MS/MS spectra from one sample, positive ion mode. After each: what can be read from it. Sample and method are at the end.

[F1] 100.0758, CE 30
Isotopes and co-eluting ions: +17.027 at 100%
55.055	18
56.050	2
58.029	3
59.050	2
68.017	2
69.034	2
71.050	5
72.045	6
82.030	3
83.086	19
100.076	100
Best ion formula, uncertain: C5H10NO+. Confidence 0.85. Retention 1321 s.
Fragment ions: m/z 55.055 C4H7+ loss of CH3NO; m/z 56.050 C3H6N+ loss of C2H4O; m/z 58.029 C2H4NO+ loss of C3H6; m/z 59.050 C3H7O+ loss of C2H3N; m/z 69.034 C4H5O+ loss of CH5N; m/z 71.050 C4H7O+ loss of CH3N; m/z 72.045 C3H6NO+ loss of C2H4; m/z 100.076 C5H10NO+ precursor

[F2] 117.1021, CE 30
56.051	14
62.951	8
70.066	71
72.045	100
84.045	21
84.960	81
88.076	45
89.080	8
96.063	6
Ion C5H13N2O+, likely [M+H]+ of C5H12N2O; structure open. Confidence 0.90. The spectrum may be mixed. Retention 1321 s.
Fragment ions: m/z 56.051 C3H6N+ loss of C2H7NO; m/z 70.066 C4H8N+ loss of CH5NO; m/z 72.045 C3H6NO+ loss of C2H7N; m/z 88.076 C4H10NO+ loss of CH3N
Ranked candidates for C5H12N2O [M+H]+: Tetramethylurea, CN(C)C(=O)N(C)C 0.56; other 0.44

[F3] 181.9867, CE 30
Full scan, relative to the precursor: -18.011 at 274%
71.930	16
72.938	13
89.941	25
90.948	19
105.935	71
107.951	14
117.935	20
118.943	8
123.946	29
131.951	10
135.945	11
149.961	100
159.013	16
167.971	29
Reads as inorganic or metal-containing ion. Confidence 0.80. Retention 1321 s.

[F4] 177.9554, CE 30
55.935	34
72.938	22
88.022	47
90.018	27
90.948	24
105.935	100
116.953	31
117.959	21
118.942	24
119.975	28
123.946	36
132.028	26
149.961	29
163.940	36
Reads as inorganic or metal-containing ion. Confidence 0.80. Retention 1321 s.

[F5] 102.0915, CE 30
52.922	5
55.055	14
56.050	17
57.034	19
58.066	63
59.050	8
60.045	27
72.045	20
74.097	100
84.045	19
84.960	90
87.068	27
Best ion formula, uncertain: C5H12NO+. Confidence 0.84. Retention 1322 s.
Fragment ions: m/z 55.055 C4H7+ loss of CH5NO; m/z 56.050 C3H6N+ loss of C2H6O; m/z 57.034 C3H5O+ loss of C2H7N; m/z 58.066 C3H8N+ loss of C2H4O; m/z 59.050 C3H7O+ loss of C2H5N; m/z 60.045 C2H6NO+ loss of C3H6; m/z 72.045 C3H6NO+ loss of C2H6; m/z 74.097 C4H12N+ loss of CO

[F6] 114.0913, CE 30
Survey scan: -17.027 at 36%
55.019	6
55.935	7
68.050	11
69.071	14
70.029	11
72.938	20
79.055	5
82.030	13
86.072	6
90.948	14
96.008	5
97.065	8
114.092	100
Ion formula C6H12NO+; adduct and structure open. Confidence 1.00. Retention 1322 s.
Fragment ions: m/z 55.019 C3H3O+ loss of C3H9N; m/z 68.050 C4H6N+ loss of C2H6O; m/z 69.071 C5H9+ loss of CH3NO; m/z 70.029 C3H4NO+ loss of C3H8; m/z 79.055 C6H7+ loss of H2O + NH3; m/z 97.065 C6H9O+ loss of NH3; m/z 114.092 C6H12NO+ precursor

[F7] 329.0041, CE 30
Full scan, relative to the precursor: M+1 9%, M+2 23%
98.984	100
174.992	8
Best ion formula, uncertain: C9H19Cl3O4P+. What was isolated is the M+2 isotope of that ion. Confidence 0.78. Retention 1322 s.

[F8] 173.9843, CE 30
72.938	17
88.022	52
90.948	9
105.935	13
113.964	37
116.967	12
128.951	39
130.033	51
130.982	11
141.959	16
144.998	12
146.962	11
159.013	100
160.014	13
Reads as inorganic or metal-containing ion. Confidence 0.80. Retention 1322 s.

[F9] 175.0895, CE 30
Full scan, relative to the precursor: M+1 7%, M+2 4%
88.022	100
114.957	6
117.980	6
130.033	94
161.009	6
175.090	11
Ion C7H15N2OS+, likely [M+H]+ of C7H14N2OS; structure open. Confidence 0.89. Retention 1323 s.
Fragment ions: m/z 88.022 C3H6NS+ loss of C4H9NO; m/z 130.033 C5H8NOS+ loss of C2H7N; m/z 175.090 C7H15N2OS+ precursor
Ranked candidates for C7H14N2OS [M+H]+: N,N-dimethylmorpholine-4-carbothioamide, CN(C)C(=S)N1CCOCC1 0.36; other 0.64

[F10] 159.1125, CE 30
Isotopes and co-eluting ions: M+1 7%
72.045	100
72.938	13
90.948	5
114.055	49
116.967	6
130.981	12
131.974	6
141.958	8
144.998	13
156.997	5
[M+H]+ of C7H14N2O2; a weak lead is N,N-dimethylmorpholine-4-carboxamide, CN(C)C(=O)N1CCOCC1 or something close to it. Confidence 0.51. Retention 1323 s.
Fragment ions: m/z 72.045 C3H6NO+ loss of C4H9NO; m/z 114.055 C5H8NO2+ loss of C2H7N
Ranked candidates for C7H14N2O2 [M+H]+: N,N-dimethylmorpholine-4-carboxamide, CN(C)C(=O)N1CCOCC1 0.48; other 0.52

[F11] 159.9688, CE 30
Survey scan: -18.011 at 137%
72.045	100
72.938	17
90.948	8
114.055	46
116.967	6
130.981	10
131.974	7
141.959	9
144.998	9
Reads as inorganic or metal-containing ion. This scan alone may not settle the call. Confidence 0.78. Retention 1323 s.

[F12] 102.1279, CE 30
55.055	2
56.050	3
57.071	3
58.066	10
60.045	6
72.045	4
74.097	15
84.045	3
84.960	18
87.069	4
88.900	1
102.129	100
Best ion formula, uncertain: C6H16N+. Retention 1323 s.

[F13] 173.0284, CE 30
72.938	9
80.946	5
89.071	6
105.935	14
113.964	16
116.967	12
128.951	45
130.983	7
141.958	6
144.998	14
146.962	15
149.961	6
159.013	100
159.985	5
Reads as inorganic or metal-containing ion. Confidence 0.80. Retention 1324 s.

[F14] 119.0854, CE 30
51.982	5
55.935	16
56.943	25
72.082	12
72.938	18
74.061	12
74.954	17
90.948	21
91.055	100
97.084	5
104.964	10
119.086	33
Ion formula C9H11+; adduct and structure open. Possibly formed in the source. The spectrum may be mixed. Retention 1324 s.

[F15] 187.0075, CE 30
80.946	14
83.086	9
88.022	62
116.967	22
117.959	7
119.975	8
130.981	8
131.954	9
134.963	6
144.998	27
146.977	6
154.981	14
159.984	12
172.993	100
No annotation. The spectrum may be mixed. Retention 1324 s.

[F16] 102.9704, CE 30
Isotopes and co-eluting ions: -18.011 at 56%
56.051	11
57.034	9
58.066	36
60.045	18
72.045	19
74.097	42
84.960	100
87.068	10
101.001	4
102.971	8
Neutral losses: H2O to 84.960. Retention 1324 s.

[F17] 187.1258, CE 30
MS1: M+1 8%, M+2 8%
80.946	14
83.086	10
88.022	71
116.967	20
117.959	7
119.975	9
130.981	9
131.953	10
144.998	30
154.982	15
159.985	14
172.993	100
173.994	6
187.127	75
Ion C9H19N2S+, likely [M+H]+ of C9H18N2S; structure open. Much of the strong signal is not assigned to this ion. Retention 1325 s.

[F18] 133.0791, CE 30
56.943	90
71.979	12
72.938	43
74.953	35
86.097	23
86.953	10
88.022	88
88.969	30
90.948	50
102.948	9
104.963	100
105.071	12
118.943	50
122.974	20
Best ion formula, uncertain: C5H13N2S+. Much of the strong signal is not assigned to this ion. The spectrum may be mixed. Retention 1325 s.

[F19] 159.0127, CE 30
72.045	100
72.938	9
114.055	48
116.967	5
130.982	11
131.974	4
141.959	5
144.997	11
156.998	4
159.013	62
Reads as inorganic or metal-containing ion. This scan alone may not settle the call. Confidence 0.78. Retention 1325 s.

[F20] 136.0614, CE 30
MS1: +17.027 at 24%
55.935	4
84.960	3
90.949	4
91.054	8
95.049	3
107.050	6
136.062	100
Best ion formula, uncertain: C5H6N5+. Possibly formed in the source. Retention 1325 s.

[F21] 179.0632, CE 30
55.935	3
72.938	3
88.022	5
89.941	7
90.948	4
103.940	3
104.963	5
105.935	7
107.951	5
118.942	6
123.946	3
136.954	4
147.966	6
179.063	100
Reads as inorganic or metal-containing ion. Confidence 0.80. Retention 1326 s.

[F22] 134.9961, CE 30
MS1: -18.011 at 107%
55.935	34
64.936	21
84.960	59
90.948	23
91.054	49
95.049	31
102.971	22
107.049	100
Neutral losses: CH4O to 102.971. Retention 1326 s.

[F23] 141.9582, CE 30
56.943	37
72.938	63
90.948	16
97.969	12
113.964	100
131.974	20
Reads as inorganic or metal-containing ion. Confidence 0.80. Retention 1326 s.

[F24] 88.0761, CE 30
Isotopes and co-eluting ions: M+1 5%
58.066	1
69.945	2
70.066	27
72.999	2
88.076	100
Ion formula C4H10NO+; adduct and structure open. Confidence 0.92. Retention 1326 s.
Fragment ions: m/z 58.066 C3H8N+ loss of CH2O; m/z 70.066 C4H8N+ loss of H2O; m/z 88.076 C4H10NO+ precursor
Ranked candidates: Diethanolamine, OCCNCCO as [M+H-H2O]+ 0.28; 1,2-dimethylaziridin-2-ol, CN1CC1(C)O as [M+H]+ 0.05; 2-(1-Aziridinyl)ethanol, OCCN1CC1 as [M+H]+ 0.04; other 0.63

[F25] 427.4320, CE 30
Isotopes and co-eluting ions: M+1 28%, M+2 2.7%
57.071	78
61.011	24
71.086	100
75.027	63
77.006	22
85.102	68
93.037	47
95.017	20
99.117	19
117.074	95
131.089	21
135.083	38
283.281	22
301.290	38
Small ions: 99.117 C7H15+, 85.102 C6H13+, 71.086 C5H11+. Retention 1326 s.

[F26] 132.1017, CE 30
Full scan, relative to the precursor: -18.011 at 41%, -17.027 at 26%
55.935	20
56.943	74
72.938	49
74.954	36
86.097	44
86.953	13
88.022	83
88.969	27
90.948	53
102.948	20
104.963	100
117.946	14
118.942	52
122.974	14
Ion formula C6H14NO2+; adduct and structure open. Much of the strong signal is not assigned to this ion. Retention 1327 s.

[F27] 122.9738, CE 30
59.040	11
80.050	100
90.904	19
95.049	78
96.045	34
Not annotated. Retention 1327 s.

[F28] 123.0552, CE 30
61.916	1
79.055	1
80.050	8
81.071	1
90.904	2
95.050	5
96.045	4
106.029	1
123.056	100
[M+H]+ of C6H6N2O; best candidate, uncertain: Nicotinamide, NC(=O)c1cccnc1. Likely class: Pyridines and derivatives. Confidence 0.56. Retention 1327 s.
Fragment ions: m/z 80.050 C5H6N+ loss of HNCO; m/z 96.045 C5H6NO+ loss of HCN; m/z 106.029 C6H4NO+ loss of NH3; m/z 123.056 C6H7N2O+ precursor
Ranked candidates for C6H6N2O [M+H]+: Nicotinamide, NC(=O)c1cccnc1 0.56; Isonicotinamide, NC(=O)c1ccncc1 0.05; other 0.39

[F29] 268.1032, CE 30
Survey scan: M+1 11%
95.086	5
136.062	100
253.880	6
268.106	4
[M+H]+ of C10H13N5O4; best candidate, uncertain: Adenosine, Nc1ncnc2c1ncn2C1OC(CO)C(O)C1O. Likely class: Purine nucleosides. Confidence 0.54. Retention 1327 s.
Fragment ions: m/z 95.086 C7H11+ loss of C3H3N5O4; m/z 136.062 C5H6N5+ loss of C5H8O4; m/z 268.106 C10H14N5O4+ precursor
Ranked candidates for C10H13N5O4 [M+H]+: Adenosine, Nc1ncnc2c1ncn2C1OC(CO)C(O)C1O 0.54; other 0.46

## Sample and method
Organism: Homo sapiens
Acquired on: Agilent 6545 QTOF
Preparation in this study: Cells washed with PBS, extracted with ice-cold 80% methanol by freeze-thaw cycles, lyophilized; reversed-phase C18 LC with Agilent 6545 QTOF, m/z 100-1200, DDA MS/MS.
Material: breast cancer cells
Extract: 80% methanol
Strain: MDA-MB-231
Genotype: control (empty vector)
This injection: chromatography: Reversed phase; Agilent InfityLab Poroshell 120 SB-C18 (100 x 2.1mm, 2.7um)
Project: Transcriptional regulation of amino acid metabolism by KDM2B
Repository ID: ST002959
